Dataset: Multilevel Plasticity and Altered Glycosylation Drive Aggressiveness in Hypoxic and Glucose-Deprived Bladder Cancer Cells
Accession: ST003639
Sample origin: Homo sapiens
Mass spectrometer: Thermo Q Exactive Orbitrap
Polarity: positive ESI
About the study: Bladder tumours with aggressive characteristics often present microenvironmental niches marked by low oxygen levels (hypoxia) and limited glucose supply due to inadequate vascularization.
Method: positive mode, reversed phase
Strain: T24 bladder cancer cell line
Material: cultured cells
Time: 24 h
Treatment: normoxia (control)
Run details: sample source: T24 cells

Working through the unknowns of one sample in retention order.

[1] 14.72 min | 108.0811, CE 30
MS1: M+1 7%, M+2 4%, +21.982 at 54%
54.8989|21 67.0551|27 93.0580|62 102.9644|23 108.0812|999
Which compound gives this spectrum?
Ion formula C7H10N+; adduct and structure open. This scan alone may not settle the call. Confidence 0.98.
Peaks:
- 67.0551 = C5H7+
- 93.0580 = C6H7N+•
- 108.0812 = C7H10N+ precursor

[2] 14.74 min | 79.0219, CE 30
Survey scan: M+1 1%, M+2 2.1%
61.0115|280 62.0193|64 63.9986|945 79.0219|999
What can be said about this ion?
Best ion formula, uncertain: C2H7OS+. Confidence 0.90.
Candidates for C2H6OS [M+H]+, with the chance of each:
- Dimethyl sulfoxide, C[S+](C)[O-] (0.41)
- 2-Mercaptoethanol, OCCS (0.04)
- not listed (0.55)
Peaks:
- 61.0115 = C2H5S+
- 79.0219 = C2H7OS+ precursor

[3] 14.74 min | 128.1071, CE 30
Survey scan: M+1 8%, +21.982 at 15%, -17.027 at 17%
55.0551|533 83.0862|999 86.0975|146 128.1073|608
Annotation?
Tentatively N-Cyclohexylformamide, O=CNC1CCCCC1 (C7H13NO, [M+H]+). Confidence 0.54.
Candidates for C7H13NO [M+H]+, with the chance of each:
- N-Cyclohexylformamide, O=CNC1CCCCC1 (0.54)
- Cyclohexanecarboxamide, NC(=O)C1CCCCC1 (0.04)
- not listed (0.42)
Peaks:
- 55.0551 = C4H7+
- 83.0862 = C6H11+
- 86.0975 = C5H12N+
- 128.1073 = C7H14NO+ precursor

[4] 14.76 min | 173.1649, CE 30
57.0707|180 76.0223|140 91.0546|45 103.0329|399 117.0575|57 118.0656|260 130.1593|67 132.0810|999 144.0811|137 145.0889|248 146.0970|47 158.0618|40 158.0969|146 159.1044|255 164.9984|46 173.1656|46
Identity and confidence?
By mass alone: 130.1593 C8H20N+, 57.0707 C4H9+. The spectrum may be mixed.

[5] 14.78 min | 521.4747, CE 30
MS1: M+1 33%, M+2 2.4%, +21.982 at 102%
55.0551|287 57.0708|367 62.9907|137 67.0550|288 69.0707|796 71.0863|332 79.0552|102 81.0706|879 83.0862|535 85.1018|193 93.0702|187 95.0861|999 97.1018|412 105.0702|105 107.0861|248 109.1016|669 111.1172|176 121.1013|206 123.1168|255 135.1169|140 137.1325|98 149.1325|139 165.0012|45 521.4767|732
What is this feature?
Ranked ion formulas (unconfirmed): C34H65OS+ (score 0.52, explains 100%). Under C34H65OS+: assigned ions: 149.1325 C11H17+, 137.1325 C10H17+, 135.1169 C10H15+, 123.1168 C9H15+, 121.1013 C9H13+, 111.1172 C8H15+, 109.1016 C8H13+, 107.0861 C8H11+, 105.0702 C8H9+, 97.1018 C7H13+, 95.0861 C7H11+, 93.0702 C7H9+, 85.1018 C6H13+, 83.0862 C6H11+, 81.0706 C6H9+, 79.0552 C6H7+, 71.0863 C5H11+, 69.0707 C5H9+, 67.0550 C5H7+, 62.9907 CH3OS+, 57.0708 C4H9+, 55.0551 C4H7+.

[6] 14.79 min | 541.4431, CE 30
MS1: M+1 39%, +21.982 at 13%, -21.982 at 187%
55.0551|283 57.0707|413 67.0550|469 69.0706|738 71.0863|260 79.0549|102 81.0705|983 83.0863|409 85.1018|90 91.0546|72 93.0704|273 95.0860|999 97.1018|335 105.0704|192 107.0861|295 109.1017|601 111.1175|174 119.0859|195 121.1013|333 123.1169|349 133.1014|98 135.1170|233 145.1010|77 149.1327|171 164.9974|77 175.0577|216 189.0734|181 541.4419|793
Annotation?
By mass alone: 149.1327 C11H17+, 135.1170 C10H15+, 133.1014 C10H13+, 123.1169 C9H15+, 121.1013 C9H13+, 119.0859 C9H11+, 111.1175 C8H15+, 109.1017 C8H13+, 107.0861 C8H11+, 105.0704 C8H9+, 97.1018 C7H13+, 95.0860 C7H11+, 93.0704 C7H9+, 91.0546 C7H7+, 85.1018 C6H13+, 83.0863 C6H11+, 81.0705 C6H9+, 79.0549 C6H7+, 71.0863 C5H11+, 69.0706 C5H9+, 67.0550 C5H7+, 57.0707 C4H9+, 55.0551 C4H7+.

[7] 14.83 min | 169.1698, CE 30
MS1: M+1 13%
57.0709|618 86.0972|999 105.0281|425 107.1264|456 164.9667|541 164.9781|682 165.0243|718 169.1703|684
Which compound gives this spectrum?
Best ion formula, uncertain: C10H21N2+. Some main peaks are unassigned, so the spectrum may be mixed.

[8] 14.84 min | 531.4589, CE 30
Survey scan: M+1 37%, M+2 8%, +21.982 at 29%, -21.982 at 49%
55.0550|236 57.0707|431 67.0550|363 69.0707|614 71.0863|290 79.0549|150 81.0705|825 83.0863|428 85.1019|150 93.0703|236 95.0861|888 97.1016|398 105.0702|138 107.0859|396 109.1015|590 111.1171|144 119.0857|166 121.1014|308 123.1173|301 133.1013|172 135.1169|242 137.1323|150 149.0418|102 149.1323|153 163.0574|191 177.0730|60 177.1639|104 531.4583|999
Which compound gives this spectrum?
By mass alone: 137.1323 C10H17+, 135.1169 C10H15+, 133.1013 C10H13+, 123.1173 C9H15+, 121.1014 C9H13+, 119.0857 C9H11+, 111.1171 C8H15+, 109.1015 C8H13+, 107.0859 C8H11+, 105.0702 C8H9+, 97.1016 C7H13+, 95.0861 C7H11+, 93.0703 C7H9+, 85.1019 C6H13+, 83.0863 C6H11+, 81.0705 C6H9+, 79.0549 C6H7+, 71.0863 C5H11+, 69.0707 C5H9+, 67.0550 C5H7+, 57.0707 C4H9+, 55.0550 C4H7+.

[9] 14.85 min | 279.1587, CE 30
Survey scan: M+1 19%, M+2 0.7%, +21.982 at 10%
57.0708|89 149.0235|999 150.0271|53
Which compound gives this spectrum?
Tentatively Dibutyl phthalate, CCCCOC(=O)c1ccccc1C(=O)OCCCC or a related isomer (C16H22O4, [M+H]+). Class: Benzene and substituted derivatives. Confidence 0.68.
Candidates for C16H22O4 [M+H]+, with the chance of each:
- Dibutyl phthalate, CCCCOC(=O)c1ccccc1C(=O)OCCCC (0.68)
- Diisobutyl phthalate, CC(C)COC(=O)c1ccccc1C(=O)OCC(C)C (0.09)
- not listed (0.23)
Peaks:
- 57.0708 = C4H9+
- 149.0235 = C8H5O3+

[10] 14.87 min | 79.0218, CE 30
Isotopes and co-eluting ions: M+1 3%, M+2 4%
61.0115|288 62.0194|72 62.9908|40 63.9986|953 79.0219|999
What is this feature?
Best ion formula, uncertain: C2H7OS+. Confidence 0.90.
Candidates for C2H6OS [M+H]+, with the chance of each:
- Dimethyl sulfoxide, C[S+](C)[O-] (0.41)
- 2-Mercaptoethanol, OCCS (0.04)
- not listed (0.55)
Peaks:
- 61.0115 = C2H5S+
- 62.9908 = CH3OS+
- 79.0219 = C2H7OS+ precursor

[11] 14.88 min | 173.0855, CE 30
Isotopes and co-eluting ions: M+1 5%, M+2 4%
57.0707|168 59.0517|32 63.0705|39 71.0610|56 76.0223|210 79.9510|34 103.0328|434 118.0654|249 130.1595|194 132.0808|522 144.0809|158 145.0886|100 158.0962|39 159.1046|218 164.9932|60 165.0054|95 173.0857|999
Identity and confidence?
Best ion formula, uncertain: C6H13N4S+.

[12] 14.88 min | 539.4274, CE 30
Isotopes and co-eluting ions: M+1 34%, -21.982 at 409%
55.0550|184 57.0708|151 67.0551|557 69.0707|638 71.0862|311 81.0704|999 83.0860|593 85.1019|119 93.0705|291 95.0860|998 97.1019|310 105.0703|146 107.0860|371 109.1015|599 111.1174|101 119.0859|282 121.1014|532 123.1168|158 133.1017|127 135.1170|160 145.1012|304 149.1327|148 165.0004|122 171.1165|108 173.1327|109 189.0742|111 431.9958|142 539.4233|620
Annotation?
By mass alone: 173.1327 C13H17+, 149.1327 C11H17+, 145.1012 C11H13+, 135.1170 C10H15+, 133.1017 C10H13+, 123.1168 C9H15+, 121.1014 C9H13+, 119.0859 C9H11+, 111.1174 C8H15+, 109.1015 C8H13+, 107.0860 C8H11+, 105.0703 C8H9+, 97.1019 C7H13+, 95.0860 C7H11+, 93.0705 C7H9+, 85.1019 C6H13+, 83.0860 C6H11+, 81.0704 C6H9+, 71.0862 C5H11+, 69.0707 C5H9+, 67.0551 C5H7+, 57.0708 C4H9+, 55.0550 C4H7+.

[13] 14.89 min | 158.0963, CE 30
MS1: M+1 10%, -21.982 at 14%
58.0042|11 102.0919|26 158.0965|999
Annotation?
Best ion formula, uncertain: C11H12N+. This scan alone may not settle the call.

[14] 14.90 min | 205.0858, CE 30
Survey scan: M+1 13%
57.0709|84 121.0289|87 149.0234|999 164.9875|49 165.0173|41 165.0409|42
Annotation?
Likely Monobutyl phthalate, CCCCOC(=O)c1ccccc1C(=O)O or a close isomer (C12H14O4, [M+H-H2O]+). Confidence 0.86.
Candidates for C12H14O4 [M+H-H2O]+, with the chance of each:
- Monobutyl phthalate, CCCCOC(=O)c1ccccc1C(=O)O (0.41)
- not listed (0.59)
Peaks:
- 57.0709 = C4H9+
- 121.0289 = C7H5O2+
- 149.0234 = C8H5O3+

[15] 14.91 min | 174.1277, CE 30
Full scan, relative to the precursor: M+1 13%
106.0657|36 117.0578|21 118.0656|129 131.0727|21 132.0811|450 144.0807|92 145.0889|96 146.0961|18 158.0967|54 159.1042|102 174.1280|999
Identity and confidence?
Likely 2,2,4-Trimethyl-1,2-dihydroquinoline, CC1=CC(C)(C)Nc2ccccc21 (C12H15N, [M+H]+). Confidence 0.88.
Candidates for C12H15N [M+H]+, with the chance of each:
- 2,2,4-Trimethyl-1,2-dihydroquinoline, CC1=CC(C)(C)Nc2ccccc21 (0.88)
- not listed (0.12)
Peaks:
- 106.0657 = C7H8N+
- 118.0656 = C8H8N+
- 132.0811 = C9H10N+
- 144.0807 = C10H10N+
- 145.0889 = C10H11N+•
- 146.0961 = C10H12N+
- 158.0967 = C11H12N+
- 159.1042 = C11H13N+•
- 174.1280 = C12H16N+ precursor

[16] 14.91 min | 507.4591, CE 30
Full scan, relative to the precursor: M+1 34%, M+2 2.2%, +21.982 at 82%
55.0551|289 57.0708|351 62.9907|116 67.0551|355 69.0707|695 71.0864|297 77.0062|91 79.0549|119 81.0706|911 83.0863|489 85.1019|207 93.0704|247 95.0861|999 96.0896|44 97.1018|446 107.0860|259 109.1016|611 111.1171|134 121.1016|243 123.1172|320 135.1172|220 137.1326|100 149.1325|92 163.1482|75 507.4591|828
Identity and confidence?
Ranked ion formulas (unconfirmed): C33H63OS+ (score 0.52, explains 100%). Under C33H63OS+: peaks explained: 163.1482 C12H19+, 149.1325 C11H17+, 137.1326 C10H17+, 135.1172 C10H15+, 123.1172 C9H15+, 121.1016 C9H13+, 111.1171 C8H15+, 109.1016 C8H13+, 107.0860 C8H11+, 97.1018 C7H13+, 95.0861 C7H11+, 93.0704 C7H9+, 85.1019 C6H13+, 83.0863 C6H11+, 81.0706 C6H9+, 79.0549 C6H7+, 77.0062 C2H5OS+, 71.0864 C5H11+, 69.0707 C5H9+, 67.0551 C5H7+, 62.9907 CH3OS+, 57.0708 C4H9+, 55.0551 C4H7+.

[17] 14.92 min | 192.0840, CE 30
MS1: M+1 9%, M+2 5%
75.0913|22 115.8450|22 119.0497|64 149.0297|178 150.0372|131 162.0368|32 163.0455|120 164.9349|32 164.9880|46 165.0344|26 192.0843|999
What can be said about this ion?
Ion formula C11H14NS+; adduct and structure open. This scan alone may not settle the call. Confidence 0.97.
Peaks:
- 149.0297 = C8H7NS+•
- 150.0372 = C8H8NS+
- 163.0455 = C9H9NS+•
- 192.0843 = C11H14NS+ precursor

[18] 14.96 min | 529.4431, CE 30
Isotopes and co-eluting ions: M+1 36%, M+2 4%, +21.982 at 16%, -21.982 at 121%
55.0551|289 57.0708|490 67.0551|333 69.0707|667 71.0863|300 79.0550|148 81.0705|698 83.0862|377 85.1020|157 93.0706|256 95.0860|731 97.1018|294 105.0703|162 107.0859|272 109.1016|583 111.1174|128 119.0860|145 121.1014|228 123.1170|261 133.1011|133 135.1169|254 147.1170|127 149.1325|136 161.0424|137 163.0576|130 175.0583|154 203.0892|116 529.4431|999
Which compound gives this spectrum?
By mass alone: 149.1325 C11H17+, 147.1170 C11H15+, 135.1169 C10H15+, 133.1011 C10H13+, 123.1170 C9H15+, 121.1014 C9H13+, 119.0860 C9H11+, 111.1174 C8H15+, 109.1016 C8H13+, 107.0859 C8H11+, 105.0703 C8H9+, 97.1018 C7H13+, 95.0860 C7H11+, 93.0706 C7H9+, 85.1020 C6H13+, 83.0862 C6H11+, 81.0705 C6H9+, 79.0550 C6H7+, 71.0863 C5H11+, 69.0707 C5H9+, 67.0551 C5H7+, 57.0708 C4H9+, 55.0551 C4H7+.

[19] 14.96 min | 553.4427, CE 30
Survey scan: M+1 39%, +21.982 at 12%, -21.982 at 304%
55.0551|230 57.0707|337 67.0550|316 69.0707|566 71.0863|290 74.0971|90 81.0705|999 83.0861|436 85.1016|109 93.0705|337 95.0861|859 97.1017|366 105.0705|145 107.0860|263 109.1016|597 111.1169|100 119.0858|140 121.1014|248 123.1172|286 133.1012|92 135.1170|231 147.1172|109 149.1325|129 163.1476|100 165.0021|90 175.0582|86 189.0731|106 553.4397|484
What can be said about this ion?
By mass alone: 149.1325 C11H17+, 147.1172 C11H15+, 135.1170 C10H15+, 133.1012 C10H13+, 123.1172 C9H15+, 121.1014 C9H13+, 119.0858 C9H11+, 111.1169 C8H15+, 109.1016 C8H13+, 107.0860 C8H11+, 105.0705 C8H9+, 97.1017 C7H13+, 95.0861 C7H11+, 93.0705 C7H9+, 85.1016 C6H13+, 83.0861 C6H11+, 81.0705 C6H9+, 74.0971 C4H12N+, 71.0863 C5H11+, 69.0707 C5H9+, 67.0550 C5H7+, 57.0707 C4H9+, 55.0551 C4H7+.
